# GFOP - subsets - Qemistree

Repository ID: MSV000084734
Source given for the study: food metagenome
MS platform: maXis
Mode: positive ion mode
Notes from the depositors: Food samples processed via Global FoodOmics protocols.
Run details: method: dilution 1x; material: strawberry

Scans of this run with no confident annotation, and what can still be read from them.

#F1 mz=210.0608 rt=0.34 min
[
68.997 / 8.8 C3HO2+ (loss of C3H11NO5),
87.009 / 4.1,
111.008 / 57.7 C5H3O3+ (loss of CH9NO4),
112.021 / 3.4,
115.003 / 5.2 C4H3O4+ (loss of C2H9NO3),
120.007 / 3.5,
129.018 / 59.2 C5H5O4+ (loss of CH7NO3),
130.033 / 3.3,
139.002 / 100.0,
140.002 / 3.8,
147.030 / 4.4,
157.014 / 15.6 C6H5O5+ (loss of 2 H2O + NH3),
158.028 / 4.8
]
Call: Likely Citric acid, O=C(O)CC(O)(CC(=O)O)C(=O)O (C6H8O7, [M+NH4]+). Likely class: Carboxylic acids and derivatives. Confidence 0.79.
Structure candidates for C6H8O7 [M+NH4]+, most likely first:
Citric acid, O=C(O)CC(O)(CC(=O)O)C(=O)O (0.79)
something else (0.21)

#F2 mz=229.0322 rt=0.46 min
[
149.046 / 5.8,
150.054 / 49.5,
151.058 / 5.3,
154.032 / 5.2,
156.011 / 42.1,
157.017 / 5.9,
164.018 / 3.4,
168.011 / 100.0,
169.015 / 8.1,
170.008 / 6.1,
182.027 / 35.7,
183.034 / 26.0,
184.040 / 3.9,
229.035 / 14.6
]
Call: Ion formula C7H10NaO7+; adduct and structure open. This ion alone may not settle the call. Much of the strong signal is not assigned to this ion.

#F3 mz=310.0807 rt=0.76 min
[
97.029 / 20.0 C5H5O2+,
98.975 / 28.0,
129.055 / 100.0 C6H9O3+ (loss of C8H4N3NaO),
139.006 / 18.9,
151.037 / 92.0 C6H8NaO3+ (loss of C8H5N3O),
175.028 / 17.3,
183.043 / 18.7,
185.014 / 24.6,
185.042 / 20.8,
203.024 / 60.8,
219.019 / 33.2,
221.033 / 49.2 C11H6N2NaO2+ (loss of C3H7NO2),
237.029 / 45.2,
285.092 / 27.8
]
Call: Tentative composition C14H13N3NaO4+. This ion alone may not settle the call. Confidence 0.61.

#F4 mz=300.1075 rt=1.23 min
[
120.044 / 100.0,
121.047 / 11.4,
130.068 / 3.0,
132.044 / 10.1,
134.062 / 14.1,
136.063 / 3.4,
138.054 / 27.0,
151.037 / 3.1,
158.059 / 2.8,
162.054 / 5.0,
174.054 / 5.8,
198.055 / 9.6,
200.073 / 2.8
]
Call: Neutral losses: C6H10O5 to 138.054, C6H12O6 to 120.044. No formula scored well. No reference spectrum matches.

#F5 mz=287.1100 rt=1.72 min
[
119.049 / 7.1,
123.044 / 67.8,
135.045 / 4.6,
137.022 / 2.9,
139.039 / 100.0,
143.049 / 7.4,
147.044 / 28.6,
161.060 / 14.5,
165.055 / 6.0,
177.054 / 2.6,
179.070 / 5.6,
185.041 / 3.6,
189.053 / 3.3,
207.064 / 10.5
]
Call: Small ions: 123.044 C7H7O2+. Candidate ion formulas, none certain: C11H20NaO7+ (score 0.33, explains 74%). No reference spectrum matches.

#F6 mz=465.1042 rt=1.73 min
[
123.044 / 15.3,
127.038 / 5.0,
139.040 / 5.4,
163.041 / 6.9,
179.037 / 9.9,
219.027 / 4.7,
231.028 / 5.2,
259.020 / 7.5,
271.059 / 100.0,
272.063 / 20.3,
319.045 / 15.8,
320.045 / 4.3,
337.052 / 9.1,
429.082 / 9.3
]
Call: Neutral losses: C6H10O4 to 319.045. Small ions: 123.044 C7H7O2+. No formula scored well. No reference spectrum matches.

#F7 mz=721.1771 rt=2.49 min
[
271.061 / 33.2 C15H11O5+,
272.064 / 5.6,
313.072 / 22.4 C17H13O6+,
399.095 / 17.2,
407.077 / 36.0 C22H15O8+,
408.082 / 8.3,
433.083 / 5.4 C13H21O16+,
541.120 / 6.4 C23H25O15+ (loss of C13H8O),
559.123 / 100.0 C30H23O11+ (loss of C6H10O5),
560.129 / 28.2,
561.140 / 7.9 C30H25O11+ (loss of C6H8O5),
562.122 / 6.1,
721.173 / 12.4 C36H33O16+ precursor
]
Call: [M]+ of C36H33O16; a weak lead is Catechin(4alpha->8)pelargonidin 3-O-beta-glucopyranoside, OCC1OC(Oc2cc3c(O)cc(O)c(C4c5c(O)cc(O)cc5OC(c5ccc(O)c(O)c5)C4O)c3[o+]c2-c2ccc(O)cc2)C(O)C(O)C1O or something close to it. Confidence 0.51.
Structure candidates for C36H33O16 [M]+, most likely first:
Catechin(4alpha->8)pelargonidin 3-O-beta-glucopyranoside, OCC1OC(Oc2cc3c(O)cc(O)c(C4c5c(O)cc(O)cc5OC(c5ccc(O)c(O)c5)C4O)c3[o+]c2-c2ccc(O)cc2)C(O)C(O)C1O (0.33)
OCC1OC(Oc2c(-c3ccc(O)cc3)[o+]c3cc(O)cc(O)c3c2-c2c(O)cc(O)c3c2OC(c2ccc(O)c(O)c2)C(O)C3)C(O)C(O)C1O (0.09)
OCC1OC(Oc2cc3c(O)cc(O)c(C4c5c(O)cc(O)cc5OC(c5ccc(O)cc5)C4O)c3[o+]c2-c2ccc(O)c(O)c2)C(O)C(O)C1O (0.09)
something else (0.49)

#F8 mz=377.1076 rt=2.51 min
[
85.029 / 7.7 C4H5O2+,
87.007 / 4.4 C3H3O3+,
97.031 / 7.3,
101.061 / 7.5 C5H9O2+,
109.029 / 5.6 C6H5O2+,
111.044 / 4.2 C6H7O2+,
127.040 / 14.5,
129.019 / 3.7,
129.055 / 100.0 C6H9O3+,
130.057 / 5.2,
137.060 / 9.3 C8H9O2+,
147.047 / 4.5,
151.077 / 3.7,
159.031 / 12.8
]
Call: [M+H]+ of C15H20O11; a weak lead is Furaneol 4-(6-malonylglucoside), CC1=C(OC2OC(COC(=O)CC(=O)O)C(O)C(O)C2O)C(=O)C(C)O1 or something close to it. Confidence 0.53.
Structure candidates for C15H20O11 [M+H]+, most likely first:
Furaneol 4-(6-malonylglucoside), CC1=C(OC2OC(COC(=O)CC(=O)O)C(O)C(O)C2O)C(=O)C(C)O1 (0.53)
CC1=C(OC2OC(COC(=O)CC(=O)O)C(O)C(O)C2O)OC(C)C1=O (0.05)
something else (0.42)

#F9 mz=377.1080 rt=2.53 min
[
85.029 / 6.5,
87.008 / 4.3 C3H3O3+,
99.045 / 4.3 C5H7O2+,
101.060 / 5.5 C5H9O2+,
105.018 / 3.8,
109.028 / 9.8 C6H5O2+,
111.045 / 5.0,
127.039 / 14.7 C6H7O3+,
129.019 / 4.6 C5H5O4+,
129.055 / 100.0 C6H9O3+,
130.059 / 9.1,
137.062 / 5.7,
145.051 / 5.9,
159.028 / 10.3 C6H7O5+
]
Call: [M+H]+ of C15H20O11; a weak lead is Furaneol 4-(6-malonylglucoside), CC1=C(OC2OC(COC(=O)CC(=O)O)C(O)C(O)C2O)C(=O)C(C)O1 or something close to it. Confidence 0.54.
Structure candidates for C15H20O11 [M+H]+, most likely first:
Furaneol 4-(6-malonylglucoside), CC1=C(OC2OC(COC(=O)CC(=O)O)C(O)C(O)C2O)C(=O)C(C)O1 (0.54)
CC1=C(OC2OC(COC(=O)CC(=O)O)C(O)C(O)C2O)OC(C)C1=O (0.05)
something else (0.41)

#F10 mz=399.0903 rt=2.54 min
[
150.026 / 3.5,
151.037 / 15.1 C6H8NaO3+,
179.038 / 3.7,
219.019 / 4.3,
227.052 / 9.2 C8H12NaO6+ (loss of C7H8O5),
271.043 / 8.3 C9H12NaO8+ (loss of C6H8O3),
285.099 / 3.6,
313.091 / 46.3,
314.097 / 6.7,
327.109 / 9.3,
355.100 / 100.0 C14H20NaO9+ (loss of CO2),
356.100 / 12.2,
357.110 / 4.1,
399.090 / 98.7 C15H20NaO11+ precursor
]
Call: [M+Na]+ of C15H20O11; a weak lead is Furaneol 4-(6-malonylglucoside), CC1=C(OC2OC(COC(=O)CC(=O)O)C(O)C(O)C2O)C(=O)C(C)O1 or something close to it. Confidence 0.56.
Structure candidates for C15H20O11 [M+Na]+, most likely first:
Furaneol 4-(6-malonylglucoside), CC1=C(OC2OC(COC(=O)CC(=O)O)C(O)C(O)C2O)C(=O)C(C)O1 (0.56)
CC1=C(OC2OC(COC(=O)CC(=O)O)C(O)C(O)C2O)OC(C)C1=O (0.09)
something else (0.35)

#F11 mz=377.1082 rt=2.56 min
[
69.034 / 3.3,
85.028 / 7.8 C4H5O2+,
87.008 / 5.7 C3H3O3+,
97.029 / 3.8,
99.044 / 3.3,
101.060 / 7.7 C5H9O2+,
109.029 / 11.8 C6H5O2+,
111.042 / 3.3,
127.039 / 18.7 C6H7O3+,
129.055 / 100.0 C6H9O3+,
130.058 / 7.8,
137.061 / 4.0 C8H9O2+,
145.050 / 6.1 C6H9O4+,
159.030 / 9.9 C6H7O5+
]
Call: [M+H]+ of C15H20O11; a weak lead is Furaneol 4-(6-malonylglucoside), CC1=C(OC2OC(COC(=O)CC(=O)O)C(O)C(O)C2O)C(=O)C(C)O1 or something close to it. Confidence 0.54.
Structure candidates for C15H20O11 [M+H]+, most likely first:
Furaneol 4-(6-malonylglucoside), CC1=C(OC2OC(COC(=O)CC(=O)O)C(O)C(O)C2O)C(=O)C(C)O1 (0.54)
CC1=C(OC2OC(COC(=O)CC(=O)O)C(O)C(O)C2O)OC(C)C1=O (0.05)
something else (0.41)

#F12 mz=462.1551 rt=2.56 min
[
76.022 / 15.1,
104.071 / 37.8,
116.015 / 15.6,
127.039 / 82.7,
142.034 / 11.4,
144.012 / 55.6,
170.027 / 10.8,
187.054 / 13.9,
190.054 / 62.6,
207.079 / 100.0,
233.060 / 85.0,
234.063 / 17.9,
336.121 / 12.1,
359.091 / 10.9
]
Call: Small ions: 127.039 C6H7O3+, 104.071 C4H10NO2+. No formula scored well. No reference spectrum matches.

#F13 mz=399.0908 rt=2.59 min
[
129.056 / 6.8 C6H9O3+,
150.026 / 5.7,
151.036 / 24.5 C6H8NaO3+,
179.032 / 5.1 C7H8NaO4+,
227.053 / 5.4 C8H12NaO6+ (loss of C7H8O5),
271.043 / 7.6 C9H12NaO8+ (loss of C6H8O3),
295.077 / 2.8,
313.089 / 41.7 C12H18NaO8+ (loss of C3H2O3),
314.092 / 7.0,
327.108 / 6.6,
355.100 / 95.4 C14H20NaO9+ (loss of CO2),
356.103 / 20.0,
371.094 / 4.0 C14H20NaO10+ (loss of CO),
399.090 / 100.0 C15H20NaO11+ precursor
]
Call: [M+Na]+ of C15H20O11; a weak lead is Furaneol 4-(6-malonylglucoside), CC1=C(OC2OC(COC(=O)CC(=O)O)C(O)C(O)C2O)C(=O)C(C)O1 or something close to it. Confidence 0.56.
Structure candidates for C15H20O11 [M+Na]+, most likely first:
Furaneol 4-(6-malonylglucoside), CC1=C(OC2OC(COC(=O)CC(=O)O)C(O)C(O)C2O)C(=O)C(C)O1 (0.56)
CC1=C(OC2OC(COC(=O)CC(=O)O)C(O)C(O)C2O)OC(C)C1=O (0.09)
something else (0.35)

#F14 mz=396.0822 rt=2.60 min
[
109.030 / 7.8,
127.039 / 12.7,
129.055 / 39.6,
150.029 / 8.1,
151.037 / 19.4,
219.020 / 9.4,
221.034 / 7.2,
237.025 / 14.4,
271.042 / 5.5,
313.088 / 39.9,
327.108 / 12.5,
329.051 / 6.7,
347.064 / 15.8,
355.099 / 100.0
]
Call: Small ions: 129.055 C6H9O3+, 127.039 C6H7O3+. No formula scored well. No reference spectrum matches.

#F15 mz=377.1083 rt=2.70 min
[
81.034 / 4.7 C5H5O+,
85.030 / 7.5,
87.009 / 6.1,
97.028 / 4.6 C5H5O2+,
99.045 / 4.0,
101.061 / 8.7 C5H9O2+,
105.018 / 3.0,
109.029 / 10.9 C6H5O2+,
127.039 / 17.3 C6H7O3+,
129.019 / 4.3,
129.055 / 100.0 C6H9O3+,
130.058 / 5.8,
145.049 / 5.7 C6H9O4+,
159.028 / 12.5 C6H7O5+
]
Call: [M+H]+ of C15H20O11; a weak lead is Furaneol 4-(6-malonylglucoside), CC1=C(OC2OC(COC(=O)CC(=O)O)C(O)C(O)C2O)C(=O)C(C)O1 or something close to it. Confidence 0.54.
Structure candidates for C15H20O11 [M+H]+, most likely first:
Furaneol 4-(6-malonylglucoside), CC1=C(OC2OC(COC(=O)CC(=O)O)C(O)C(O)C2O)C(=O)C(C)O1 (0.54)
CC1=C(OC2OC(COC(=O)CC(=O)O)C(O)C(O)C2O)OC(C)C1=O (0.05)
something else (0.41)

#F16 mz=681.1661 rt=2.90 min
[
271.059 / 100.0 C15H11O5+,
272.065 / 14.3,
299.099 / 2.1,
433.110 / 4.1,
519.113 / 42.7 C24H23O13+ (loss of C6H10O5),
520.114 / 10.3,
622.030 / 6.5,
623.041 / 2.9,
681.174 / 3.5 C30H33O18+ precursor
]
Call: [M]+ of C30H33O18; a weak lead is Pelargonidin 3-(6''-malonylglucoside)-5-glucoside, O=C(O)CC(=O)OCC1OC(Oc2cc3c(OC4OC(CO)C(O)C(O)C4O)cc(O)cc3[o+]c2-c2ccc(O)cc2)C(O)C(O)C1O or something close to it. Confidence 0.51.

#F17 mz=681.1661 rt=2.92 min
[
271.059 / 100.0 C15H11O5+,
272.065 / 24.5,
273.062 / 2.5,
285.067 / 2.4,
301.037 / 2.5,
337.123 / 2.6,
365.135 / 2.9,
453.017 / 2.5,
519.111 / 35.6,
520.117 / 6.1,
622.032 / 5.8
]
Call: [M]+ of C30H33O18; a weak lead is Pelargonidin 3-(6''-malonylglucoside)-5-glucoside, O=C(O)CC(=O)OCC1OC(Oc2cc3c(OC4OC(CO)C(O)C(O)C4O)cc(O)cc3[o+]c2-c2ccc(O)cc2)C(O)C(O)C1O or something close to it. Confidence 0.51.

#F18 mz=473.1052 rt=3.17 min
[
131.049 / 6.7 C9H7O+,
271.060 / 58.9 C15H11O5+,
272.064 / 11.7,
293.042 / 100.0 C15H10NaO5+ (loss of C6H12O6),
294.046 / 23.4,
311.047 / 14.5,
323.119 / 4.5,
363.041 / 4.5,
455.097 / 46.2,
456.098 / 10.6,
473.104 / 25.2 C21H22NaO11+ precursor
]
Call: Likely formula C21H22O11 ([M+Na]+, ion C21H22NaO11+). Confidence 0.83.

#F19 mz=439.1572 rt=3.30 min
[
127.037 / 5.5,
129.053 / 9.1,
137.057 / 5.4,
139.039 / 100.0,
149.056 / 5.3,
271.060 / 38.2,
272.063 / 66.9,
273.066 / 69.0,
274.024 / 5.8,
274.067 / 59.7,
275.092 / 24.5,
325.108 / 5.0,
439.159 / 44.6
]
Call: Tentative composition C19H28NaO10+. This scan alone may not settle the call.

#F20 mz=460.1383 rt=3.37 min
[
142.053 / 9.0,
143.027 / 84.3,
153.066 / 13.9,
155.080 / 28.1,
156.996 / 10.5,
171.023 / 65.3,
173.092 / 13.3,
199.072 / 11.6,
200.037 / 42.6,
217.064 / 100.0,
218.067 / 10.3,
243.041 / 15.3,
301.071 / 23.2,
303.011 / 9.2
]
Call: Small ions: 173.092 C7H13N2O3+, 153.066 C7H9N2O2+. No formula scored well. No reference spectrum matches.

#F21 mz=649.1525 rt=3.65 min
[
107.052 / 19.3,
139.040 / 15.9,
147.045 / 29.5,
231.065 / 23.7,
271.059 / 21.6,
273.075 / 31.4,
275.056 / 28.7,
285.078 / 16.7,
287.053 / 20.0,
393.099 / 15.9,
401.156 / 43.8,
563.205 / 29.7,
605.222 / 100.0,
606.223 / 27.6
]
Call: No formula scored well. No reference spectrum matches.

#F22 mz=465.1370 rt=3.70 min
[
153.128 / 2.7,
177.007 / 2.5,
229.069 / 2.7,
303.013 / 3.3,
317.085 / 100.0 C11H18NaO9+ (loss of C9H8O2),
318.087 / 15.5,
319.092 / 2.1,
465.135 / 43.1 C20H26NaO11+ precursor
]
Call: Likely formula C20H26O11 ([M+Na]+, ion C20H26NaO11+). Likely class: Cinnamic acids and derivatives. Confidence 0.97.
Structure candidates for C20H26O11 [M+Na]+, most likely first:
O=C(C=Cc1ccccc1)OC1OC(COC2OCC(O)C(O)C2O)C(O)C(O)C1O (0.07)
O=C(C=Cc1ccccc1)OC1OC(COC2OCC(O)(CO)C2O)C(O)C(O)C1O (in silico) (0.04)
something else (0.89)

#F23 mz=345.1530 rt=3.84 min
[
131.050 / 5.9 C9H7O+,
137.061 / 18.3 C8H9O2+,
161.059 / 9.3 C10H9O2+ (loss of C6H16O6),
163.071 / 7.3,
165.054 / 36.7 C9H9O3+ (loss of C7H16O5),
183.065 / 100.0 C9H11O4+ (loss of C7H14O4),
184.072 / 5.0,
203.049 / 7.4,
311.132 / 11.9,
345.150 / 12.9
]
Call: Tentative composition C16H25O8+. This scan alone may not settle the call. Confidence 0.56.

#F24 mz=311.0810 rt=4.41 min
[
92.050 / 16.8 C6H6N+,
108.045 / 37.1 C6H6NO+,
110.060 / 4.7 C6H8NO+,
131.049 / 5.6 C9H7O+ (loss of C3H8N4O3S),
141.054 / 5.6,
154.061 / 10.0 C6H8N3O2+ (loss of C6H7NO2S),
155.069 / 6.6,
156.011 / 41.0 C6H6NO2S+ (loss of C6H9N3O2),
156.077 / 100.0 C6H10N3O2+ (loss of C6H5NO2S),
157.079 / 8.2,
173.058 / 7.7,
218.022 / 10.3,
245.102 / 13.7,
311.082 / 14.3 C12H15N4O4S+ precursor
]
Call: Likely Sulfadimethoxine, COc1cc(NS(=O)(=O)c2ccc(N)cc2)nc(OC)n1 (C12H14N4O4S, [M+H]+). Likely class: Benzene and substituted derivatives. Confidence 0.78.
Structure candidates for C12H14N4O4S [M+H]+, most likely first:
Sulfadimethoxine, COc1cc(NS(=O)(=O)c2ccc(N)cc2)nc(OC)n1 (0.78)
sulphamoprine, COc1cc(OC)nc(NS(=O)(=O)c2ccc(N)cc2)n1 (0.09)
Sulfadoxine, COc1ncnc(NS(=O)(=O)c2ccc(N)cc2)c1OC (0.05)
something else (0.08)

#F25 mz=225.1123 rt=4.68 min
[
119.049 / 6.1 C8H7O+ (loss of C4H10O3),
123.044 / 31.2 C7H7O2+ (loss of C5H10O2),
127.039 / 21.2 C6H7O3+ (loss of C6H10O),
137.059 / 40.6 C8H9O2+ (loss of C4H8O2),
139.039 / 99.0 C7H7O3+ (loss of C5H10O),
141.091 / 7.1 C8H13O2+ (loss of C4H4O2),
151.040 / 9.9 C8H7O3+ (loss of C4H10O),
153.019 / 16.9,
153.054 / 8.0,
155.034 / 100.0 C7H7O4+ (loss of C5H10),
156.036 / 5.9,
165.054 / 52.0 C9H9O3+ (loss of C3H8O),
207.105 / 6.1,
225.115 / 14.2 C12H17O4+ precursor
]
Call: [M+H]+ of C12H16O4; best candidate, uncertain: 2,4,6-trihydroxyphenylhexan-1-one, CCCCCC(=O)c1c(O)cc(O)cc1O. Likely class: Organooxygen compounds. Confidence 0.62.
Structure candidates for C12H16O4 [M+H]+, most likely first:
2,4,6-trihydroxyphenylhexan-1-one, CCCCCC(=O)c1c(O)cc(O)cc1O (0.62)
something else (0.38)

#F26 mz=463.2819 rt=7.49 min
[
95.086 / 6.0 C7H11+,
107.089 / 6.6,
109.100 / 6.4,
119.086 / 4.9 C9H11+,
127.015 / 10.1 C2H8O4P+,
147.119 / 6.3,
183.047 / 10.0,
201.053 / 6.7 C5H14O6P+,
263.235 / 4.9,
337.273 / 100.0 C21H37O3+ (loss of C2H7O4P),
338.277 / 24.5,
339.291 / 4.9
]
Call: [M+H]+ of C23H43O7P; a weak lead is CCCCCC=CCC=CCCCCCCCC(=O)OCC(O)COP(=O)(O)OCC or something close to it. Likely class: Glycerophospholipids. Confidence 0.52.
Structure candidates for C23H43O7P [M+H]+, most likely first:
CCCCCC=CCC=CCCCCCCCC(=O)OCC(O)COP(=O)(O)OCC (0.41)
CCCCCC=CCC=CCCCCCCCC(=O)OC(CO)COP(=O)(O)OCC (in silico) (0.05)
something else (0.54)

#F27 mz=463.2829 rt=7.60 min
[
79.054 / 3.9,
95.086 / 12.0 C7H11+,
98.984 / 20.2 H4O4P+,
109.102 / 8.3 C8H13+,
127.016 / 38.4 C2H8O4P+,
133.101 / 3.6,
149.134 / 3.6,
155.010 / 49.0 C3H8O5P+,
183.042 / 49.2 C5H12O5P+,
184.044 / 7.2,
201.053 / 17.2 C5H14O6P+,
337.275 / 100.0 C21H37O3+ (loss of C2H7O4P),
338.217 / 4.3,
338.275 / 27.2
]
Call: [M+H]+ of C23H43O7P; a weak lead is CCCCCC=CCC=CCCCCCCCC(=O)OCC(O)COP(=O)(O)OCC or something close to it. Likely class: Glycerophospholipids. Confidence 0.52.
Structure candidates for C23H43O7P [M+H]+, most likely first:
CCCCCC=CCC=CCCCCCCCC(=O)OCC(O)COP(=O)(O)OCC (0.41)
CCCCCC=CCC=CCCCCCCCC(=O)OC(CO)COP(=O)(O)OCC (in silico) (0.05)
something else (0.54)

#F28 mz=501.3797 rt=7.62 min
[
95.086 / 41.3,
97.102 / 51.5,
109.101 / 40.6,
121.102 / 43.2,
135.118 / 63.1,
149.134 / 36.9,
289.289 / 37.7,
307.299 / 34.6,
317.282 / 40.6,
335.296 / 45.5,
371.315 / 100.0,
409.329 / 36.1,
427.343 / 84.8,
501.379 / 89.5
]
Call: Small ions: 109.101 C8H13+, 97.102 C7H13+, 95.086 C7H11+. No formula scored well. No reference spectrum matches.

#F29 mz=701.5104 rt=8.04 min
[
123.118 / 4.1,
133.087 / 5.5,
183.040 / 8.7,
184.075 / 5.9,
263.228 / 4.5,
313.274 / 5.7 C19H37O3+,
337.274 / 8.7 C21H37O3+,
575.504 / 100.0 C37H67O4+ (loss of C2H7O4P),
576.508 / 38.2,
577.519 / 7.8 C37H69O4+ (loss of C2H5O4P),
601.520 / 10.2 C39H69O4+ (loss of H5O4P)
]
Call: [M+H]+ of C39H73O8P; a weak lead is 1-palmitoyl-2-linoleoyl-glycero-3-phosphoethanol, CCCCCC=CCC=CCCCCCCCC(=O)OC(COC(=O)CCCCCCCCCCCCCCC)COP(=O)(O)OCC or something close to it. Likely class: Glycerophospholipids. Confidence 0.53.
Structure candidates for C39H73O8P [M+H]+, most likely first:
1-palmitoyl-2-linoleoyl-glycero-3-phosphoethanol, CCCCCC=CCC=CCCCCCCCC(=O)OC(COC(=O)CCCCCCCCCCCCCCC)COP(=O)(O)OCC (0.53)
CCCCCC=CCC=CCCCCCCCC(=O)OCC(COP(=O)(O)OCC)OC(=O)CCCCCCCCCCCCCCC (0.13)
CCCCCC=CCC=CCCCCCCCC(=O)OC(COC(=O)C(C)CCCCCCCCCCCCC)COP(=O)(O)OCC (0.03)
something else (0.31)
